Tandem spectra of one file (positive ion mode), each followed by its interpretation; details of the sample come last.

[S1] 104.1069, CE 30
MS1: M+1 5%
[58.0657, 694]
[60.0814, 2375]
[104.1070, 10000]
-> [M]+ of C5H14NO, probably Choline, C[N+](C)(C)CCO. Class: Organonitrogen compounds. A better scan would help confirm this. Elutes at 112 s.
Possible structures for C5H14NO [M]+ (probability): Choline, C[N+](C)(C)CCO (87%); none of these (13%)
Peaks: 104.1070 C5H14NO+ (precursor); 60.0814 C3H10N+ protonated trimethylamine; 58.0657 C3H8N+ dimethyliminium

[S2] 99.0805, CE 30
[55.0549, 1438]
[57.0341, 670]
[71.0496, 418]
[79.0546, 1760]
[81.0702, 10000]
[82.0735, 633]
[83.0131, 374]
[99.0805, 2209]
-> C6H11O+; most likely C6H10O as [M+H]+. No structure assigned. The spectrum may be mixed. Elutes at 113 s.
Possible structures for C6H10O [M+H]+ (probability): Cyclohexanone, O=C1CCCCC1 (25%); 3-methylcyclopentanone, CC1CCC(=O)C1 (8%); 4-hexen-3-one, CC=CC(=O)CC (7%); none of these (60%)
Peaks: 99.0805 C6H11O+ (precursor); 81.0702 C6H9+ (H2O lost); 71.0496 C4H7O+ (C2H4 lost); 57.0341 C3H5O+ (C3H6 lost); 55.0549 C4H7+ (C2H4O lost)

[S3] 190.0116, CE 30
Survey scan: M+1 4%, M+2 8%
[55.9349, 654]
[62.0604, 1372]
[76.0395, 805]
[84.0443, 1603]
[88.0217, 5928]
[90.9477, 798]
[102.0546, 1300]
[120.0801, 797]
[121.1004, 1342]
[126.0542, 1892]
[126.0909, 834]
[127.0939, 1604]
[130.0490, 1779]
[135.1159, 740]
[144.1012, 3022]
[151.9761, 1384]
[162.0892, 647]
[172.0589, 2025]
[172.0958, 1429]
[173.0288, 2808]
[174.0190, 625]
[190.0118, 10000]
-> Tentative composition C5H5KN5O+. Another ion of the same compound would help confirm this. Some main peaks are unassigned, so the spectrum may be mixed. Elutes at 111 s.

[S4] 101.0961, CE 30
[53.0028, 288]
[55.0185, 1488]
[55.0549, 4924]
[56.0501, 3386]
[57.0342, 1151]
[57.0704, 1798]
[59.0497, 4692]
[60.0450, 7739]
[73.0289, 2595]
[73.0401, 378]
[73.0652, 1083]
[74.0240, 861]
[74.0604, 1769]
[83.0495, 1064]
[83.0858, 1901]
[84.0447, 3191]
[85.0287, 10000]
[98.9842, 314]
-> Composition C6H13O+; not identified further. Some main peaks are unassigned, so the spectrum may be mixed. The spectrum may be mixed. Elutes at 111 s.

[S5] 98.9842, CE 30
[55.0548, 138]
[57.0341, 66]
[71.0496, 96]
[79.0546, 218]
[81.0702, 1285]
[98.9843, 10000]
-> No confident formula. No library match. Elutes at 113 s.

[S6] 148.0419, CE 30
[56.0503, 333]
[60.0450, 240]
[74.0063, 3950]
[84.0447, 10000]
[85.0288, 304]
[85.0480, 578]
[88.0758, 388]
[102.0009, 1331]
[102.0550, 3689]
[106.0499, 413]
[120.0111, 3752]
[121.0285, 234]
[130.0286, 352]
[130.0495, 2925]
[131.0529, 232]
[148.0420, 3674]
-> Tentative composition C5H10NO2S+. The spectrum may be mixed. Elutes at 113 s.
Peaks: 148.0420 C5H10NO2S+ (precursor); 120.0111 C3H6NO2S+ (C2H4 lost); 102.0550 C4H8NO2+ (CH2S lost); 102.0009 C3H4NOS+ (C2H6O lost); 84.0447 C4H6NO+ (CH4OS lost); 74.0063 C2H4NS+ (C3H6O2 lost)

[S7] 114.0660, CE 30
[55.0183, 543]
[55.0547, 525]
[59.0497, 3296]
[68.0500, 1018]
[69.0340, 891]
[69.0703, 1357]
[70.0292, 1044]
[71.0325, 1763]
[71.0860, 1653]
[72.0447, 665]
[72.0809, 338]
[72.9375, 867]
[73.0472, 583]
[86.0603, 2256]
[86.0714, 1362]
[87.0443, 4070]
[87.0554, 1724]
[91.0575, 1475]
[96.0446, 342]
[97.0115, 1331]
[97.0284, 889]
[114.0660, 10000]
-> Tentative composition C4H8N3O+. A better scan would help confirm this. The spectrum may be mixed. Elutes at 110 s.

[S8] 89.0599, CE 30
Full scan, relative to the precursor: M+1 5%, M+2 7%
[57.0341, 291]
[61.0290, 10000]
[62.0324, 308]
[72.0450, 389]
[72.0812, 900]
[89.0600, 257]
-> C4H9O2+; most likely C4H8O2 as [M+H]+. No structure assigned. Elutes at 109 s.
Possible structures for C4H8O2 [M+H]+ (probability): Ethyl acetate, CCOC(C)=O (41%); 2-methoxy-3-methyloxirane, COC1OC1C (5%); 2-methyloxetan-2-ol, CC1(O)CCO1 (4%); none of these (50%)
Peaks: 89.0600 C4H9O2+ (precursor); 61.0290 C2H5O2+ (C2H4 lost)

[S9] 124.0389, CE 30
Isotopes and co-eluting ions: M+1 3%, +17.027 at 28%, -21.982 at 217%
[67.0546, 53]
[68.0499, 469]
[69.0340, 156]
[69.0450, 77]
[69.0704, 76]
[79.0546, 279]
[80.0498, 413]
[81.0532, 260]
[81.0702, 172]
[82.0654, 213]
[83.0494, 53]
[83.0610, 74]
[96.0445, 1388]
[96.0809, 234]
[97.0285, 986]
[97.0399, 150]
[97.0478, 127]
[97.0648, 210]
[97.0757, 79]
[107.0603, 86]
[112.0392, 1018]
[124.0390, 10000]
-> Tentative composition C6H6NO2+. Elutes at 111 s.
Peaks: 124.0390 C6H6NO2+ (precursor); 97.0285 C5H5O2+ (HCN lost); 96.0445 C5H6NO+ (CO lost); 80.0498 C5H6N+ (CO2 lost); 69.0340 C4H5O+ (C2HNO lost); 68.0499 C4H6N+ (C2O2 lost)

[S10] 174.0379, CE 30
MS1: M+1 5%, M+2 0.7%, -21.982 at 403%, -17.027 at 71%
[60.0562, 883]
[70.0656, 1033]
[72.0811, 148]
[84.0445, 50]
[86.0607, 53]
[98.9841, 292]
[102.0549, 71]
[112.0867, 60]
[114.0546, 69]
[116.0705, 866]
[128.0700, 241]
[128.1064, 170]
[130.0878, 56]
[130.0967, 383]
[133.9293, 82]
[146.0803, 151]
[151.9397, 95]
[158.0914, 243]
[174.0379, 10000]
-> Tentative composition C5H5N5NaO+. Another ion of the same compound would help confirm this. Elutes at 109 s.

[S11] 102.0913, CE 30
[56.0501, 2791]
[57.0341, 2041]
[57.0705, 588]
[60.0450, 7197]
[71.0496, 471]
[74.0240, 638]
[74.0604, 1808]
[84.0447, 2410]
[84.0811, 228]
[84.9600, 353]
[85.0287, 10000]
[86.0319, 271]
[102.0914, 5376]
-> Composition C5H12NO+; not identified further. The spectrum may be mixed. Elutes at 111 s.
Peaks: 102.0914 C5H12NO+ (precursor); 74.0604 C3H8NO+ (C2H4 lost); 71.0496 C4H7O+ (CH5N lost); 60.0450 C2H6NO+ (C3H6 lost); 57.0705 C4H9+ (CH3NO lost); 57.0341 C3H5O+ (C2H7N lost); 56.0501 C3H6N+ (C2H6O lost)

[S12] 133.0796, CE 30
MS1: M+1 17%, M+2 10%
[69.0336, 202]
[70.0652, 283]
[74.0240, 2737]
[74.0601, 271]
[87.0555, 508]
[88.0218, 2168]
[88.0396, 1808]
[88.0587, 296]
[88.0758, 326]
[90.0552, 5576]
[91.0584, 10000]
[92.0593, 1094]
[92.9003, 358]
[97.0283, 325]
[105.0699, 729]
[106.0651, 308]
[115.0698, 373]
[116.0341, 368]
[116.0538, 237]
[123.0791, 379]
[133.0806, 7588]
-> Composition C4H10N3O2+; not identified further. What was isolated is the M+1 isotope of that ion. Elutes at 109 s.

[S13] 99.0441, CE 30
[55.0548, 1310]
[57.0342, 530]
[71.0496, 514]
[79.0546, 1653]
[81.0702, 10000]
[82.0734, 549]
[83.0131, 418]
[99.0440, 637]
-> By mass alone: 71.0496 C4H7O+. No confident formula. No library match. The spectrum may be mixed. Elutes at 112 s.

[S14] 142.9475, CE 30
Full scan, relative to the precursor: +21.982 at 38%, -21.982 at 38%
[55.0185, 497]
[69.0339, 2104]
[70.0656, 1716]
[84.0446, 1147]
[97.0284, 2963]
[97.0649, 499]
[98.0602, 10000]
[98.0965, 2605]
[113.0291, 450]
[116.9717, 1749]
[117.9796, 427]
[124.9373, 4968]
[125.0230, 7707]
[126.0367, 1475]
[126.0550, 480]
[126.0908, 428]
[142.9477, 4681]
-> Precursor loses H2O to 124.9373. No confident formula. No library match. Elutes at 109 s.

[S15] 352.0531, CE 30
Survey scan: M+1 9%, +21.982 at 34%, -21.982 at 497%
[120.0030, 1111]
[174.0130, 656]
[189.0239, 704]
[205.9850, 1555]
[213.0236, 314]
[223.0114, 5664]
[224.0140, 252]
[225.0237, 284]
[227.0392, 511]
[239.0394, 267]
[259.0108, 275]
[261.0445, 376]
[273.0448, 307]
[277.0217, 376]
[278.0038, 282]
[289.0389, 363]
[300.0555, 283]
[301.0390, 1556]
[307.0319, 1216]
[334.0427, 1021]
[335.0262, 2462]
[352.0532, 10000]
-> Precursor loses H2O to 334.0427, CH3NO to 307.0319, C5H7NO3 to 223.0114. No confident formula. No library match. Elutes at 109 s.

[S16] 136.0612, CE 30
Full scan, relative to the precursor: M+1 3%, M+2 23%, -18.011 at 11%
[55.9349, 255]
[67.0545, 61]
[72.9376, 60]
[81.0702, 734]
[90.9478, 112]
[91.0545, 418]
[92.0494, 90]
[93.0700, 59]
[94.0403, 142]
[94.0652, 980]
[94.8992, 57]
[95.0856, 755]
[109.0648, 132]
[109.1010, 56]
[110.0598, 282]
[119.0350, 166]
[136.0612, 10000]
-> Composition C5H6N5+; not identified further. Elutes at 110 s.

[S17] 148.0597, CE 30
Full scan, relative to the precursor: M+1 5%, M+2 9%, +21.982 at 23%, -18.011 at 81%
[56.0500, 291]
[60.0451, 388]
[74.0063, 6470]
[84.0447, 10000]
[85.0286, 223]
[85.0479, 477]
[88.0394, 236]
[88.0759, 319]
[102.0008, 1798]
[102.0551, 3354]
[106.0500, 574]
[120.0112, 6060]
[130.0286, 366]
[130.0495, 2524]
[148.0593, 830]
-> [M+H]+ of C5H9NO4, probably glutamic acid, NC(CCC(=O)O)C(=O)O. Elutes at 114 s.
Possible structures for C5H9NO4 [M+H]+ (probability): glutamic acid, NC(CCC(=O)O)C(=O)O (81%); 2-hydroxyglutaramic acid, NC(=O)CCC(O)C(=O)O (4%); none of these (15%)
Peaks: 148.0593 C5H10NO4+ (precursor); 130.0495 C5H8NO3+ (H2O lost); 106.0500 C3H8NO3+ (C2H2O lost); 102.0551 C4H8NO2+ (CH2O2 lost); 84.0447 C4H6NO+ (CH2O2 + H2O lost)

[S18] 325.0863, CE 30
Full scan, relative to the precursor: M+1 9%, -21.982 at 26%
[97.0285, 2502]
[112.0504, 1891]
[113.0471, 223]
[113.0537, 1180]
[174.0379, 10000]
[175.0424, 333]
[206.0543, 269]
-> Tentative composition C10H10N10NaO2+. Elutes at 112 s.
Peaks: 174.0379 C5H5N5NaO+; 112.0504 C4H6N3O+

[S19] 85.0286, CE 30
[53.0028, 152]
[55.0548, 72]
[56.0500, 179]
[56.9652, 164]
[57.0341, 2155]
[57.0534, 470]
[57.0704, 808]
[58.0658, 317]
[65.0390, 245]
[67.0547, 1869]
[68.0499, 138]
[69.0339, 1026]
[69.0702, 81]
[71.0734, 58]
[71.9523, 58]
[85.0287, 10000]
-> Precursor loses CO to 57.0341. By mass alone: 69.0339 C4H5O+. No confident formula. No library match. The spectrum may be mixed. Elutes at 110 s.

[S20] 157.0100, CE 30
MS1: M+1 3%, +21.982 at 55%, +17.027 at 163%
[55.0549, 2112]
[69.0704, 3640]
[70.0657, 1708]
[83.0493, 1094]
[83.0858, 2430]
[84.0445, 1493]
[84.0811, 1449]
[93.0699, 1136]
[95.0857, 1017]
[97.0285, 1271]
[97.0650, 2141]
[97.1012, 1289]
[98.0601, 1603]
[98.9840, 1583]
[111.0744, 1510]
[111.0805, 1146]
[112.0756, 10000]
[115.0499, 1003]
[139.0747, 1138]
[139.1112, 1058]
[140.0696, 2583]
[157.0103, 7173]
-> No confident formula. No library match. Elutes at 110 s.

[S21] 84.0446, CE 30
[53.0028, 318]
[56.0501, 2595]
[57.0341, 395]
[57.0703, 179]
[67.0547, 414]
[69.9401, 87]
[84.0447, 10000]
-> C4H6NO+; most likely C4H5NO as [M+H]+. No structure assigned. The spectrum may be mixed. Elutes at 114 s.
Peaks: 84.0447 C4H6NO+ (precursor); 57.0341 C3H5O+ (HCN lost); 56.0501 C3H6N+ (CO lost); 53.0028 C3HO+ (CH5N lost)

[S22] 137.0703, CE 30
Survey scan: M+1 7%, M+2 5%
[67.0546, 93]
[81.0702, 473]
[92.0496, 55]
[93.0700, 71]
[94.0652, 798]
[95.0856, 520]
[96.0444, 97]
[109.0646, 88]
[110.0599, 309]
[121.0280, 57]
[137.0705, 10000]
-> [M]+ of C7H9N2O, probably 1-Methylnicotinamide, C[n+]1cccc(C(N)=O)c1. Class: Pyridines and derivatives. Elutes at 110 s.
Possible structures for C7H9N2O [M]+ (probability): 1-Methylnicotinamide, C[n+]1cccc(C(N)=O)c1 (86%); none of these (14%)
Peaks: 137.0705 C7H9N2O+ (precursor); 110.0599 C6H8NO+ (HCN lost); 96.0444 C5H6NO+ (C2H3N lost); 94.0652 C6H8N+ (HNCO lost); 92.0496 C6H6N+ (CH3NO lost); 81.0702 C6H9+ (CN2O lost); 67.0546 C5H7+ (C2H2N2O lost)

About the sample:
Sample origin: Homo sapiens
Run details: time: 72 h pyruvate deprivation; material: colorectal cancer cells; genotype: SIRT3 knockdown (shSIRT3); method: positive mode, HSS T3 reversed phase; treatment: nicotinamide 10 mM for 6 h, then pyruvate deprivation; strain: RKO
Project: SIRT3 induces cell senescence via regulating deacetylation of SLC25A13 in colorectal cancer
